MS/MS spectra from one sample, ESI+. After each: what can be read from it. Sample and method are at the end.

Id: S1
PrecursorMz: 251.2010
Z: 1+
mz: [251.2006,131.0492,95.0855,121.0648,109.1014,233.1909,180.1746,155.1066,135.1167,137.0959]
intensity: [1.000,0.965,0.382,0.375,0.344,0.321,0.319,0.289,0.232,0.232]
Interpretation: The ion is C16H27O2+. Estimated probability 1.00. RT = 4.3 min.
Annotated peaks: 95.0855: C7H11+; 109.1014: C8H13+; 121.0648: C8H9O+; 135.1167: C10H15+; 137.0959: C9H13O+; 155.1066: C9H15O2+ (loss of C7H12); 233.1909: C16H25O+ (loss of H2O); 251.2006: C16H27O2+ (precursor)

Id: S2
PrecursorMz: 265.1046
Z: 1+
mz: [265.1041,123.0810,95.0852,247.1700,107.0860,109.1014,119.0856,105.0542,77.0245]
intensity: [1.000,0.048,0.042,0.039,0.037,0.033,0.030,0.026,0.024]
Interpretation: Ion formula probably C12H18NaO5+. Estimated probability 0.52. RT = 4.2 min.
Annotated peaks: 95.0852: C7H11+; 105.0542: C4H9O3+; 107.0860: C8H11+; 109.1014: C8H13+; 119.0856: C9H11+; 123.0810: C8H11O+; 265.1041: C12H18NaO5+ (precursor)

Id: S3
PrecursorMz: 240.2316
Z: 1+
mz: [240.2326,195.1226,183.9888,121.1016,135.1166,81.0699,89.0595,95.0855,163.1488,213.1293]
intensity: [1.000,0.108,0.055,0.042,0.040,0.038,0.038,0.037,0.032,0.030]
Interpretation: Low-mass fragments fit 95.0855 C7H11+, 81.0699 C6H9+. RT = 4.3 min

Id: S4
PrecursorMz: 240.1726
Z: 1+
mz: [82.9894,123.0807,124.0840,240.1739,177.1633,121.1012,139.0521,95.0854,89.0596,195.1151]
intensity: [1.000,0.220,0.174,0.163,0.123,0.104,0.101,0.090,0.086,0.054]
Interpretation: Formula candidates: C10H27NO3P+ 0.27. Low-mass fragments fit 123.0807 C8H11O+, 121.1012 C9H13+, 95.0854 C7H11+. RT = 4.1 min

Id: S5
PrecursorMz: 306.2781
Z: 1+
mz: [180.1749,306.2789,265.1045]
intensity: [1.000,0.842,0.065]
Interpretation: Formula candidates: C20H36NO+ 0.41. RT = 4.2 min

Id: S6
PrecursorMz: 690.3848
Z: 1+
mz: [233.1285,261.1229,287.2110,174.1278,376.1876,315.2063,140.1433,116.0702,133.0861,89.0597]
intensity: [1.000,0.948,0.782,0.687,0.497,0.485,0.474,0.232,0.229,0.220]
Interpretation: Ion formula probably C38H52N5O7+. Estimated probability 0.67. RT = 4.1 min.
Annotated peaks: 116.0702: C5H10NO2+; 140.1433: C9H18N+; 174.1278: C12H16N+; 233.1285: C13H17N2O2+; 261.1229: C14H17N2O3+; 287.2110: C18H27N2O+; 315.2063: C19H27N2O2+; 376.1876: C19H26N3O5+

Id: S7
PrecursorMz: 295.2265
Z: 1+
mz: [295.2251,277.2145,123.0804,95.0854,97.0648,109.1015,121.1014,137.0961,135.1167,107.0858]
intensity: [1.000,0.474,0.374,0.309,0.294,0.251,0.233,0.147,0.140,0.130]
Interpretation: C18H31O3+; most likely C18H30O3 as [M+H]+. No structure assigned. Estimated probability 0.72. RT = 4.2 min.
Annotated peaks: 95.0854: C7H11+; 97.0648: C6H9O+; 107.0858: C8H11+; 109.1015: C8H13+; 121.1014: C9H13+; 123.0804: C8H11O+; 135.1167: C10H15+; 137.0961: C9H13O+; 295.2251: C18H31O3+ (precursor)

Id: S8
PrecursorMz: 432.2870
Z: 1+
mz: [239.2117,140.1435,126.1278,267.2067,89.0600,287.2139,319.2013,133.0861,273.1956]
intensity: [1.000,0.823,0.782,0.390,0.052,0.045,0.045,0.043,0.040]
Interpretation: C24H38N3O4+; most likely C24H37N3O4 as [M+H]+. No structure assigned. Likely class: Carboxylic acids and derivatives. Estimated probability 0.71. RT = 4.1 min.
Annotated peaks: 126.1278: C8H16N+; 140.1435: C9H18N+; 239.2117: C14H27N2O+; 267.2067: C15H27N2O2+; 273.1956: C17H25N2O+; 319.2013: C18H27N2O3+
Ranked candidates for C24H37N3O4 [M+H]+: 0.11 CC(C)CC1NC(C(C)C)N(C(C(=O)NC(Cc2ccccc2)C(=O)O)C(C)C)C1=O (in silico); 0.89 other

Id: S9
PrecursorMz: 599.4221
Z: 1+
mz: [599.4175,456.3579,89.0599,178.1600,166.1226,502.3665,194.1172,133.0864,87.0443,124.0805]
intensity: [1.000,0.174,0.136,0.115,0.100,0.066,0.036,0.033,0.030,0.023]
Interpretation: Low-mass fragments fit 133.0864 C6H13O3+, 89.0599 C4H9O2+, 87.0443 C4H7O2+. RT = 4.3 min

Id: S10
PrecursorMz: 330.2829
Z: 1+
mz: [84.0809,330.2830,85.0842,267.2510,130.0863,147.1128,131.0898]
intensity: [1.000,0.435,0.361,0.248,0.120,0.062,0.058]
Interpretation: Ion formula probably C18H37N2O3+. The selected precursor is its M+1 isotope peak. Estimated probability 0.62. RT = 4.3 min

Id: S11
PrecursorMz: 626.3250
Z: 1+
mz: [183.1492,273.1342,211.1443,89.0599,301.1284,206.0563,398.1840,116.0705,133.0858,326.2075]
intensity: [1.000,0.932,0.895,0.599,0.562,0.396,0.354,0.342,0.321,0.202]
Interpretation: Low-mass fragments fit 116.0705 C5H10NO2+, 89.0599 C4H9O2+. RT = 4.0 min

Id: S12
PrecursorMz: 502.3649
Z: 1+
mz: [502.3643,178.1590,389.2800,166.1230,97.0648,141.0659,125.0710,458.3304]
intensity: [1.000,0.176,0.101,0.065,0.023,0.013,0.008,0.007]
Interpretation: Low-mass fragments fit 166.1230 C10H16NO+, 141.0659 C6H9N2O2+, 97.0648 C6H9O+. RT = 4.2 min

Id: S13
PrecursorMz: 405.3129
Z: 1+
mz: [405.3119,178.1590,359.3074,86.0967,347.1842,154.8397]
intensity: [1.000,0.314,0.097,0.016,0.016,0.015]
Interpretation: Ion formula probably C24H41N2O3+. A better scan would help confirm this. Estimated probability 0.80. RT = 4.3 min.
Annotated peaks: 86.0967: C5H12N+; 178.1590: C12H20N+; 359.3074: C23H39N2O+ (loss of CH2O2); 405.3119: C24H41N2O3+ (precursor)
Ranked candidates: 0.08 CCCCCCCC1CC(C(=O)Nc2c(C(C)C)cccc2C(C)C)C(=O)O1 as [M+NH4]+; 0.05 CCCCCCCCC(C)OC(=O)NC(=O)Nc1c(C(C)C)cccc1C(C)C as [M+H]+; 0.03 CCCCCCC1CCC(C(=O)Nc2c(C(C)C)cccc2C(C)C)C(=O)O1 as [M+NH4]+; 0.84 other

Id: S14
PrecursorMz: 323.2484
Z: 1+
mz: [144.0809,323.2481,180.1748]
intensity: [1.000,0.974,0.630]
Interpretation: C22H31N2+; most likely C22H30N2 as [M+H]+. No structure assigned. Estimated probability 0.80. RT = 4.2 min.
Annotated peaks: 144.0809: C10H10N+; 180.1748: C12H22N+; 323.2481: C22H31N2+ (precursor)
Ranked candidates for C22H30N2 [M+H]+: 0.15 CC1CC2CN3CCc4c([nH]c5ccccc45)C3CC2C(C)C1C; 0.85 other

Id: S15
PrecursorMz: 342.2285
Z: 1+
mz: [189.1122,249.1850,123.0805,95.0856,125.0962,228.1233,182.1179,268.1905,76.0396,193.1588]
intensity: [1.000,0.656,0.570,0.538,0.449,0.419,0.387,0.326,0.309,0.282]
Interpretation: Tentatively the lipid FA 16:2;O2 amide of glycine (C18H31NO5, [M+H]+). Estimated probability 0.54. RT = 4.1 min.
Annotated peaks: 76.0396: C2H6NO2+; 95.0856: C7H11+; 123.0805: C8H11O+; 125.0962: C8H13O+; 182.1179: C10H16NO2+; 189.1122: C9H17O4+; 193.1588: C13H21O+; 228.1233: C11H18NO4+; 249.1850: C16H25O2+ (loss of C2H7NO3); 268.1905: C15H26NO3+ (loss of C3H6O2)

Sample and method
Organism: Amycolatopsis
Instrument: Q-Exactive
Preparation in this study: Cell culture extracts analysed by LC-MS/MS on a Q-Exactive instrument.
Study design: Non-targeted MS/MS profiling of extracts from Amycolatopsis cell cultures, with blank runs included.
Method: Q-Exactive LC-MS/MS
Material: cell culture extract
Study: Amycolatopsis Extracts
Tags: Amycolatopsis, LC-MS/MS, extracts
